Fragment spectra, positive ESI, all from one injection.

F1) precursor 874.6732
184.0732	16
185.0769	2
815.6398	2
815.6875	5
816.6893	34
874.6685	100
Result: Ion formula probably C52H93NO7P+. Retention 472 s.

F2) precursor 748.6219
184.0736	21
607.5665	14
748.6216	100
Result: Probably PC O-34:0, C42H86NO7P, as [M+H]+. Estimated probability 0.87. Retention 473 s.
Peaks: m/z 748.6216 C42H87NO7P+ precursor | m/z 607.5665 C39H75O4+ | m/z 184.0736 C5H15NO4P+

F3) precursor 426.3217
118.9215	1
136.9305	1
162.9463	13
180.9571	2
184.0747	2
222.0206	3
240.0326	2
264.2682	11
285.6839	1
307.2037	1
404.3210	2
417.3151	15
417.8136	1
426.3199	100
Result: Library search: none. No formula scored well. Mass differences fit C6H10O5 to 264.2682. Retention 476 s.

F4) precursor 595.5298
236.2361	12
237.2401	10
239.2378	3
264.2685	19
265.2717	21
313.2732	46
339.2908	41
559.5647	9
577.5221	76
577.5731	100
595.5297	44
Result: Ion formula C37H71O5+; adduct and structure open. Estimated probability 1.00. Retention 483 s.
Peaks: m/z 595.5297 C37H71O5+ precursor | m/z 577.5221 C37H69O4+ loss of H2O | m/z 339.2908 C21H39O3+ | m/z 313.2732 C19H37O3+

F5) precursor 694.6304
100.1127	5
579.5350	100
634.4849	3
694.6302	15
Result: Ion formula probably C43H84NO5+. Estimated probability 0.70. Retention 484 s.
Peaks: m/z 694.6302 C43H84NO5+ precursor | m/z 579.5350 C37H71O4+ | m/z 100.1127 C6H14N+

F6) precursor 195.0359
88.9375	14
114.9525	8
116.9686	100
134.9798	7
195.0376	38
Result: Reads as inorganic or metal-containing ion. Estimated probability 0.80. Retention 493 s.

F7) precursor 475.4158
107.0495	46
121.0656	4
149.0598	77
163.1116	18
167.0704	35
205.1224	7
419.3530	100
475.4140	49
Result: [M+H]+ of C31H54O3; a weak lead is octadecyl 3-(3-tert-butyl-4-hydroxyphenyl)propanoate, CCCCCCCCCCCCCCCCCCOC(=O)CCc1ccc(O)c(C(C)(C)C)c1 or something close to it. Estimated probability 0.58. Retention 496 s.
Possible structures for C31H54O3 [M+H]+ (probability): 58% octadecyl 3-(3-tert-butyl-4-hydroxyphenyl)propanoate, CCCCCCCCCCCCCCCCCCOC(=O)CCc1ccc(O)c(C(C)(C)C)c1 | 6% tetradecyl 3-(3,5-ditert-butyl-4-hydroxyphenyl)propanoate, CCCCCCCCCCCCCCOC(=O)CCc1cc(C(C)(C)C)c(O)c(C(C)(C)C)c1 | 4% octadecan-2-yl 3-(3-tert-butyl-4-hydroxyphenyl)propanoate, CCCCCCCCCCCCCCCCC(C)OC(=O)CCc1ccc(O)c(C(C)(C)C)c1 | 4% octadecyl 3-(2-tert-butyl-4-hydroxyphenyl)propanoate, CCCCCCCCCCCCCCCCCCOC(=O)CCc1ccc(O)cc1C(C)(C)C | 28% other
Peaks: m/z 475.4140 C31H55O3+ precursor | m/z 419.3530 C27H47O3+ loss of C4H8 | m/z 205.1224 C13H17O2+ | m/z 167.0704 C9H11O3+ | m/z 163.1116 C11H15O+ | m/z 149.0598 C9H9O2+ | m/z 107.0495 C7H7O+

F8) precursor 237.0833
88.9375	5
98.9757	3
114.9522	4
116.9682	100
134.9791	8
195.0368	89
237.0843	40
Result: Probably not a sample metabolite as such: calcium adduct ion, CaC8H21O3S+. Estimated probability 0.93. Retention 498 s.

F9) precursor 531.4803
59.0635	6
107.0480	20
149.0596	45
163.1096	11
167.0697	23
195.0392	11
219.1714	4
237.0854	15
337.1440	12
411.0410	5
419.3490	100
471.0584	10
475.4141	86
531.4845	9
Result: Ion formula probably C35H63O3+. A better scan would help confirm this. Retention 498 s.

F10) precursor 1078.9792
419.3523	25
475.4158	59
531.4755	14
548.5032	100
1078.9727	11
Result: Ion formula C70H128NO6+; adduct and structure open. This ion alone may not settle the call. Some main peaks are unassigned, so the spectrum may be mixed. Retention 500 s.

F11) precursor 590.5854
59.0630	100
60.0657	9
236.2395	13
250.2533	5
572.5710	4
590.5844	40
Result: Ion formula probably C39H76NO2+. A better scan would help confirm this. Retention 501 s.

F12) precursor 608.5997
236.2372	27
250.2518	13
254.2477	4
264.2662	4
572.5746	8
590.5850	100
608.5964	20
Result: Tentatively the lipid Cer 39:1;O2 (C39H77NO3, [M+H]+). Estimated probability 0.62. Retention 501 s.
Peaks: m/z 608.5964 C39H78NO3+ precursor | m/z 590.5850 C39H76NO2+ loss of H2O | m/z 572.5746 C39H74NO+ loss of 2 H2O | m/z 250.2518 C17H32N+ | m/z 236.2372 C16H30N+

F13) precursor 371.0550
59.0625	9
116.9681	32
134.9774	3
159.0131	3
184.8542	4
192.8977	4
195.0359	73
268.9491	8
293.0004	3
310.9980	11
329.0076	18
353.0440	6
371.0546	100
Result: Reads as metal adduct ion. Estimated probability 0.78. Retention 503 s.

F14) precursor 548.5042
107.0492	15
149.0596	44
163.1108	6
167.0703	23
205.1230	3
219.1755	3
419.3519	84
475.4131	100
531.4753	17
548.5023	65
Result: Likely Irganox 1076, CCCCCCCCCCCCCCCCCCOC(=O)CCc1cc(C(C)(C)C)c(O)c(C(C)(C)C)c1 or a close isomer (C35H62O3, [M+NH4]+). Estimated probability 0.77. Retention 504 s.
Possible structures for C35H62O3 [M+NH4]+ (probability): 77% Irganox 1076, CCCCCCCCCCCCCCCCCCOC(=O)CCc1cc(C(C)(C)C)c(O)c(C(C)(C)C)c1 | 3% octadecyl 3-(2,3-ditert-butyl-4-hydroxyphenyl)propanoate, CCCCCCCCCCCCCCCCCCOC(=O)CCc1ccc(O)c(C(C)(C)C)c1C(C)(C)C | 20% other
Peaks: m/z 548.5023 C35H66NO3+ precursor | m/z 531.4753 C35H63O3+ loss of NH3 | m/z 475.4131 C31H55O3+ loss of C4H11N | m/z 419.3519 C27H47O3+ | m/z 167.0703 C9H11O3+ | m/z 149.0596 C9H9O2+ | m/z 107.0492 C7H7O+

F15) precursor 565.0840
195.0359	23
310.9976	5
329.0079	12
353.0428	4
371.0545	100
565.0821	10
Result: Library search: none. Formula candidates: C27H22N2O8PS+ (score 0.10, explains 100%). Retention 504 s.

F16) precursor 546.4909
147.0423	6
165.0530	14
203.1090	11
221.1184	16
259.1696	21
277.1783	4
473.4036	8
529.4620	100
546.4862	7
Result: [M+NH4]+ of C35H60O3; a weak lead is CCCCCCCCCCCCCCCCCCOC(=O)C=Cc1cc(C(C)(C)C)c(O)c(C(C)(C)C)c1 or something close to it. Estimated probability 0.67. Retention 506 s.
Possible structures for C35H60O3 [M+NH4]+ (probability): 67% CCCCCCCCCCCCCCCCCCOC(=O)C=Cc1cc(C(C)(C)C)c(O)c(C(C)(C)C)c1 | 33% other
Peaks: m/z 546.4862 C35H64NO3+ precursor | m/z 529.4620 C35H61O3+ loss of NH3 | m/z 259.1696 C17H23O2+ | m/z 221.1184 C13H17O3+

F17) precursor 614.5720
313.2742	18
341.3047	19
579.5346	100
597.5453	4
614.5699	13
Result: Likely formula C37H72O5 ([M+NH4]+, ion C37H76NO5+). Estimated probability 0.91. Retention 508 s.
Peaks: m/z 614.5699 C37H76NO5+ precursor | m/z 579.5346 C37H71O4+ loss of H2O + NH3 | m/z 341.3047 C21H41O3+ | m/z 313.2742 C19H37O3+

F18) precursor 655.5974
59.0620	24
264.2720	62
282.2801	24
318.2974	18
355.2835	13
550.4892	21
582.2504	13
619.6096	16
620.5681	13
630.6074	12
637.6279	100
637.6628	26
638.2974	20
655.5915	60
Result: Ion formula C39H79N2O5+; adduct and structure open. This ion alone may not settle the call. Retention 511 s.

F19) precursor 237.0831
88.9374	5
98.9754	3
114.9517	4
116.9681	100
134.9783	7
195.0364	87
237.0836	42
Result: Probably not a sample metabolite as such: calcium adduct ion, CaC8H21O3S+. Estimated probability 0.93. Retention 521 s.

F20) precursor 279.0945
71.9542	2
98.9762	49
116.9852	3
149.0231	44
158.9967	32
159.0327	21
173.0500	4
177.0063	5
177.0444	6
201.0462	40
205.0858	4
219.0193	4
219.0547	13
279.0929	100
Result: Ion formula C18H16OP+; adduct and structure open. Some main peaks are unassigned, so the spectrum may be mixed. Retention 521 s.

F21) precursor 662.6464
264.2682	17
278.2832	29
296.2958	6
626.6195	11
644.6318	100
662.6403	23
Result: Tentatively the lipid Cer 43:2;O2 (C43H83NO3, [M+H]+). Estimated probability 0.59. Retention 522 s.
Peaks: m/z 662.6403 C43H84NO3+ precursor | m/z 644.6318 C43H82NO2+ loss of H2O | m/z 296.2958 C19H38NO+ | m/z 278.2832 C19H36N+ | m/z 264.2682 C18H34N+

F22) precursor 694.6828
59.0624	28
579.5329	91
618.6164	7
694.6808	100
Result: Reads as inorganic or metal-containing ion. Estimated probability 0.80. Retention 525 s.

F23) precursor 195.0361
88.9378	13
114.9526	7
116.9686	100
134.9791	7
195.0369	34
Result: Reads as inorganic or metal-containing ion. Estimated probability 0.80. Retention 531 s.

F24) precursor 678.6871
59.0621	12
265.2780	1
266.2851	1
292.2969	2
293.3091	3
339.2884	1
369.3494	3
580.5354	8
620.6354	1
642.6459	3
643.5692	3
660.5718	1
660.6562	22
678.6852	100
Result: Reads as inorganic or metal-containing ion. Estimated probability 0.80. Retention 535 s.

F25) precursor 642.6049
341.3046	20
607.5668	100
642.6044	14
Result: Ion formula probably C39H80NO5+. Retention 537 s.
Peaks: m/z 642.6044 C39H80NO5+ precursor | m/z 607.5668 C39H75O4+ loss of H2O + NH3 | m/z 341.3046 C21H41O3+

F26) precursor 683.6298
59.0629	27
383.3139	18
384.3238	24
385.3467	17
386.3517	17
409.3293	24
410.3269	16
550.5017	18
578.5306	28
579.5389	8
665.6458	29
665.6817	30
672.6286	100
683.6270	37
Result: Ion formula probably C41H83N2O5+. This ion alone may not settle the call. Retention 537 s.

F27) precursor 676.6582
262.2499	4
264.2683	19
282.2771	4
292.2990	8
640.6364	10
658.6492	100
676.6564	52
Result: Tentatively the lipid Cer 44:2;O2 (C44H85NO3, [M+H]+). Estimated probability 0.99. Retention 539 s.
Peaks: m/z 676.6564 C44H86NO3+ precursor | m/z 658.6492 C44H84NO2+ loss of H2O | m/z 640.6364 C44H82NO+ loss of 2 H2O | m/z 292.2990 C20H38N+ | m/z 264.2683 C18H34N+

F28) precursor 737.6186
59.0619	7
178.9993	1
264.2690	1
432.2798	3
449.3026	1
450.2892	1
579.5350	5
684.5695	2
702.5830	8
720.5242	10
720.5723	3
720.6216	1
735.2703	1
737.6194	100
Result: Ion formula probably C47H81N2O4+. This ion alone may not settle the call. Retention 548 s.

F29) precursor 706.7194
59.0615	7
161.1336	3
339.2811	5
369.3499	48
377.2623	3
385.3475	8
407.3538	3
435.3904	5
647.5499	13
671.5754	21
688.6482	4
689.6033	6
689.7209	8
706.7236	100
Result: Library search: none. No formula scored well. Fragments with one fitting formula: 161.1336 C12H17+, 59.0615 C2H7N2+. Retention 550 s.

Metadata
Organism or sample type: Homo sapiens
Study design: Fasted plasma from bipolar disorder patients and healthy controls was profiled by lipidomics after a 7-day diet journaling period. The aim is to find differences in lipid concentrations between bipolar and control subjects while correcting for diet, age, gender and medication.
Sample metadata: material: fasted plasma; method: positive mode QTOF; clinical group: bipolar disorder
Project: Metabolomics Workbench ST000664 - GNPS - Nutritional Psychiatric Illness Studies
Keywords: Metabolomics Workbench, ST000664, MS analysis
